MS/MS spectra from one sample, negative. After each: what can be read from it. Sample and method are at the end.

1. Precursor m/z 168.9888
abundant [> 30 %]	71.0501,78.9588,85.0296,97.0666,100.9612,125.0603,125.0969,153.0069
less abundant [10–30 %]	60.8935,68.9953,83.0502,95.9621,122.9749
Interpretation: Not annotated. The spectrum may be mixed. RT = 622 s Collision energy 40.

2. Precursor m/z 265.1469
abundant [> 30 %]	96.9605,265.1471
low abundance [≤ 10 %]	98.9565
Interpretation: Likely formula C12H26O4S ([M-H]-, ion C12H25O4S-). Confidence 0.84. RT = 622 s Collision energy 40.
Annotated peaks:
- m/z 265.1471 precursor
- m/z 96.9605 HO4S-
Chance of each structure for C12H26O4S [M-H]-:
- Dodecyl sulfate, CCCCCCCCCCCCOS(=O)(=O)O, p=0.15
- not listed, p=0.85

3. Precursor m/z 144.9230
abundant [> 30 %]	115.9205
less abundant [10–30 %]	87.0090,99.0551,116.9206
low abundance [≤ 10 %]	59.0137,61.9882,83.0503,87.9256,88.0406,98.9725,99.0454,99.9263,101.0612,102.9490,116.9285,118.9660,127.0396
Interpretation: Likely iron adduct ion: FeC2HO4-. Confidence 0.87. The spectrum may be mixed. RT = 621 s Collision energy 40.

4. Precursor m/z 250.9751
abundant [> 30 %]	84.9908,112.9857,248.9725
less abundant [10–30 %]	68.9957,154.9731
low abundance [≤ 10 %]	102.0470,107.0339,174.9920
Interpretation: [M-H+HCOONa]- of C3H2F6O2, probably 1,1,1,3,3,3-hexafluoropropane-2,2-diol, OC(O)(C(F)(F)F)C(F)(F)F. Another ion of the same compound would help confirm this. Confidence 0.72. RT = 619 s Collision energy 40.
Annotated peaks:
- m/z 154.9731 C2F4NaO2-

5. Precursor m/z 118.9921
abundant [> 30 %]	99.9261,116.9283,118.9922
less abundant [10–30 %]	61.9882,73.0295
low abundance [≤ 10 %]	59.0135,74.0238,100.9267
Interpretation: Unknown. RT = 611 s Collision energy 40.

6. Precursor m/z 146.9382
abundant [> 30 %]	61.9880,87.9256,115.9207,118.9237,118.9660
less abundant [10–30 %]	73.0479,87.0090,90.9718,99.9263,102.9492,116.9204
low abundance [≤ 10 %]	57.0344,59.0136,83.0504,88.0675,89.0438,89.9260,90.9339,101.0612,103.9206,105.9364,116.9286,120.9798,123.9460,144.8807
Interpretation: Likely inorganic or metal-containing ion. Confidence 0.80. The spectrum may be mixed. RT = 610 s Collision energy 40.

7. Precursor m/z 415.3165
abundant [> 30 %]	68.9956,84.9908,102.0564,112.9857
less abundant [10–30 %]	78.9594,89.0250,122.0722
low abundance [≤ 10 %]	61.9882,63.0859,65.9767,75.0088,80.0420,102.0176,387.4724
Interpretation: Not annotated. RT = 614 s Collision energy 40.

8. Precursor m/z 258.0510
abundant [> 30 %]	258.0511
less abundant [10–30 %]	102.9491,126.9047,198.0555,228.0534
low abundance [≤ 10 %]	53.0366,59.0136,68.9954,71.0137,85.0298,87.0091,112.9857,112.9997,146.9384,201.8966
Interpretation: No annotation. RT = 620 s Collision energy 40.

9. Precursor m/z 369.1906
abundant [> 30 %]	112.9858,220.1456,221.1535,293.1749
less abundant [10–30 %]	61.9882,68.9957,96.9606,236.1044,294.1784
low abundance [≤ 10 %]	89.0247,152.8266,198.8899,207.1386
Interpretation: Best ion formula, uncertain: C19H29O7-. RT = 615 s Collision energy 40.

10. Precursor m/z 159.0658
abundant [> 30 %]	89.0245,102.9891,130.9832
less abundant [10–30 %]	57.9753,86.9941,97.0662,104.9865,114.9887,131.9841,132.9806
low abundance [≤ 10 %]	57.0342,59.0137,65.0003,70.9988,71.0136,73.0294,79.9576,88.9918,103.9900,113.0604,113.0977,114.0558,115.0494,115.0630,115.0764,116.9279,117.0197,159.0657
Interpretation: Best ion formula, uncertain: C7H11O4-. Much of the strong signal is not assigned to this ion. The spectrum may be mixed. RT = 610 s Collision energy 40.

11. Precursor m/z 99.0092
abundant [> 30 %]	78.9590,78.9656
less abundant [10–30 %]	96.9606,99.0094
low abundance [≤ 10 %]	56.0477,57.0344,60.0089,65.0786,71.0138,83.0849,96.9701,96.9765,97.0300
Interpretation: Likely inorganic or metal-containing ion. Confidence 0.80. RT = 609 s Collision energy 40.

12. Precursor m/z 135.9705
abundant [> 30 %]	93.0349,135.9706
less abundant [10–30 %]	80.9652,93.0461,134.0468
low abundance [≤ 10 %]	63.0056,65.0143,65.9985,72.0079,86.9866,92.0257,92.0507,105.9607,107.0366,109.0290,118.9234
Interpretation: Likely formula C2H3NO4S ([M-H]-, ion C2H2NO4S-). RT = 608 s Collision energy 40.

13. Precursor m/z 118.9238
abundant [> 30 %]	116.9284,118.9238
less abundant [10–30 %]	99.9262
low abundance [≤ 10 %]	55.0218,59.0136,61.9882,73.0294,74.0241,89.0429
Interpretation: Likely inorganic or metal-containing ion. Confidence 0.80. The spectrum may be mixed. RT = 611 s Collision energy 40.

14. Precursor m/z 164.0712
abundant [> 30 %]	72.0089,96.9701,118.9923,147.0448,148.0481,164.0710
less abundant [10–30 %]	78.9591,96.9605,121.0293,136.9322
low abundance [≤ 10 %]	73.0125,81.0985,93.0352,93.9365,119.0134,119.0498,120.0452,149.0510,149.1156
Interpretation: Mass differences fit NH3 to 147.0448. RT = 617 s Collision energy 40.

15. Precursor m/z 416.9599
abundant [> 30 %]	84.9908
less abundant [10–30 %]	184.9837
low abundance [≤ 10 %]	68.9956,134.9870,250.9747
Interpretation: Likely salt cluster ion: C7H10O13Na5-. Confidence 0.93. RT = 617 s Collision energy 40.

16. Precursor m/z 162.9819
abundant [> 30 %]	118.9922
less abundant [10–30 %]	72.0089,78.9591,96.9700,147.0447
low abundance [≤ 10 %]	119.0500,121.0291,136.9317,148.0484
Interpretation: Mass differences fit CO2 to 118.9922. RT = 610 s Collision energy 40.

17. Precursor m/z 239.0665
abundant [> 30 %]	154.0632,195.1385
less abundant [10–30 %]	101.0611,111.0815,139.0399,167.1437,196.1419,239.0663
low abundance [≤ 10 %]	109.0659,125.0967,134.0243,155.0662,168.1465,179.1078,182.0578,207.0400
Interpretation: Ion formula C10H11N2O5-; adduct and structure open. Much of the strong signal is not assigned to this ion. The spectrum may be mixed. RT = 618 s Collision energy 40.

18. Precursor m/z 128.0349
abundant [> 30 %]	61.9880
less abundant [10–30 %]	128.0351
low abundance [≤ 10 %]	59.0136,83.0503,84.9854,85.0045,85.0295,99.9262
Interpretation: Unassigned. The spectrum may be mixed. RT = 620 s Collision energy 40.

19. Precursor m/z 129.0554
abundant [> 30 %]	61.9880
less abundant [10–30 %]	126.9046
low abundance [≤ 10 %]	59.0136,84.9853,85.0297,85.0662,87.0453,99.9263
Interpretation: Ion formula C6H9O3-; adduct and structure open. Much of the strong signal is not assigned to this ion. The spectrum may be mixed. RT = 622 s Collision energy 40.

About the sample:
Organism: Caenorhabditis elegans
Run details: treatment: heat shock; fraction: 4-4.5 min; method: negative mode; fractionation: fraction 4-4.5 min
Title: Heatshock response of C. elegans using IROA (II)
